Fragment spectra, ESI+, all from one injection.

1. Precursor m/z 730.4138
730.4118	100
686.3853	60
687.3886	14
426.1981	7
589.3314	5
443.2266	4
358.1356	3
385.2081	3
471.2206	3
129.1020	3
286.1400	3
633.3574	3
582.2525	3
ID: [M+Na]+ of C34H57N7O9; probably CC(C)C(NC(=O)C(NC(=O)C1CCCN1C(=O)C(N)C(C)O)C(C)C)C(=O)NC(C(=O)N1CCCC1C(=O)N1CCCC1C(=O)O)C(C)C or a near isomer. Class: Polypeptides. This ion alone may not settle the call. (p = 0.73). Observed at 159 s.
Annotated peaks: 129.1020: C6H13N2O+; 385.2081: C17H29N4O6+; 426.1981: C18H28N5O7+; 589.3314: C27H46N6NaO7+; 633.3574: C29H50N6NaO8+; 730.4118: precursor

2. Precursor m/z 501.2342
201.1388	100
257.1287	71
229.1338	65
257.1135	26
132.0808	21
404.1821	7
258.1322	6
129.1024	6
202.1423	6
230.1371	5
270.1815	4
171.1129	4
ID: Best ion formula, uncertain: C25H33N4O7+. (p = 0.59). Observed at 157 s.
Annotated peaks: 129.1024: C6H13N2O+; 132.0808: C9H10N+; 171.1129: C8H15N2O2+; 201.1388: C13H17N2+; 229.1338: C14H17N2O+; 257.1135: C11H17N2O5+; 257.1287: C15H17N2O2+; 270.1815: C13H24N3O3+; 404.1821: C20H26N3O6+

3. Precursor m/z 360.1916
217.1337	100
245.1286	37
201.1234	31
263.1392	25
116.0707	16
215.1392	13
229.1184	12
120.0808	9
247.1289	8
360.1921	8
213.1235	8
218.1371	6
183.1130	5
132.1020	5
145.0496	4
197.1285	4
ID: Tentatively Pro-Pro-Phe, O=C(O)C(Cc1ccccc1)NC(=O)C1CCCN1C(=O)C1CCCN1 or a related isomer (C19H25N3O4, [M+H]+). Class: Polypeptides. (p = 0.52). Observed at 156 s.
Candidates for C19H25N3O4 [M+H]+, with the chance of each: 52% Pro-Pro-Phe, O=C(O)C(Cc1ccccc1)NC(=O)C1CCCN1C(=O)C1CCCN1; 7% Pro-Phe-Pro, O=C(NC(Cc1ccccc1)C(=O)N1CCCC1C(=O)O)C1CCCN1; 3% Phe-Pro-Pro, NC(Cc1ccccc1)C(=O)N1CCCC1C(=O)N1CCCC1C(=O)O; 38% something else
Annotated peaks: 116.0707: C5H10NO2+; 120.0808: C8H10N+; 132.1020: C6H14NO2+; 145.0496: C6H9O4+; 183.1130: C9H15N2O2+; 197.1285: C10H17N2O2+; 201.1234: C9H17N2O3+; 213.1235: C10H17N2O3+; 215.1392: C10H19N2O3+; 217.1337: C13H17N2O+; 229.1184: C10H17N2O4+; 245.1286: C14H17N2O2+; 263.1392: C14H19N2O3+; 360.1921: precursor

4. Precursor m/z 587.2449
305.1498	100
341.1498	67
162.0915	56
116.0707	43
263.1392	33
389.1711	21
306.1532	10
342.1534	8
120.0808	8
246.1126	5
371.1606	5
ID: Ion C26H39N2O13+, likely [M+H]+ of C26H38N2O13; structure open. A better scan would help confirm this. (p = 0.81). Observed at 157 s.
Annotated peaks: 116.0707: C5H10NO2+; 120.0808: C8H10N+; 162.0915: C10H12NO+; 246.1126: C14H16NO3+; 263.1392: C14H19N2O3+; 305.1498: C16H21N2O4+; 389.1711: C20H25N2O6+

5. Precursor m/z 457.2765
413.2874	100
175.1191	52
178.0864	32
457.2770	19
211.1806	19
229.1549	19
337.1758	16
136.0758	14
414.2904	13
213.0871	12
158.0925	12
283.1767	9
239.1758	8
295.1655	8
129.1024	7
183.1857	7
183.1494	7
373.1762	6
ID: Precursor loses CO2 to 413.2874. Low-mass fragments fit 158.0925 C6H12N3O2+, 136.0758 C8H10NO+, 129.1024 C6H13N2O+. Formula candidates: C20H37N6O6+ (92% of fragment height). Observed at 160 s.

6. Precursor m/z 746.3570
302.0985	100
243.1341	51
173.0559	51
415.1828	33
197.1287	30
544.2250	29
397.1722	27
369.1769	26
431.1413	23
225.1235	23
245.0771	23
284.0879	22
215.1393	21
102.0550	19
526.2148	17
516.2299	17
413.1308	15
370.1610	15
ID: Best ion formula, uncertain: C31H52N7O14+. (p = 0.56). Observed at 161 s.
Annotated peaks: 102.0550: C4H8NO2+; 173.0559: C6H9N2O4+; 197.1287: C10H17N2O2+; 215.1393: C10H19N2O3+; 225.1235: C11H17N2O3+; 243.1341: C11H19N2O4+; 245.0771: C9H13N2O6+; 284.0879: C11H14N3O6+; 302.0985: C11H16N3O7+; 544.2250: C22H34N5O11+

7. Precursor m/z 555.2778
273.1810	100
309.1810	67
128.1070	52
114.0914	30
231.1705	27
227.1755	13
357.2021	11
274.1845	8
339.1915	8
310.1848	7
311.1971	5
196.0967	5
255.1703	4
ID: Low-mass fragments fit 128.1070 C7H14NO+, 114.0914 C6H12NO+. Observed at 156 s.

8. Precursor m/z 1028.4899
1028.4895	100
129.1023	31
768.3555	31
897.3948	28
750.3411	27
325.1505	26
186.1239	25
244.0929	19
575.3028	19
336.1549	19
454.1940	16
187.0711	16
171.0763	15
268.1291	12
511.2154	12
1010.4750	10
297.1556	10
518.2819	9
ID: Low-mass fragments fit 171.0763 C7H11N2O3+, 129.1023 C6H13N2O+. Observed at 158 s.

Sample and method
Organism or sample type: Pseudomonas sp. GM67
Instrument: Q Exactive
Strain: Pseudomonas sp. GM67
Extract: methanol-water (1:1)
Medium: R2A
Material: culture supernatant
Method: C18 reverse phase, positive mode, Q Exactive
Dataset: Populus trees 153 microbial isolates
MassIVE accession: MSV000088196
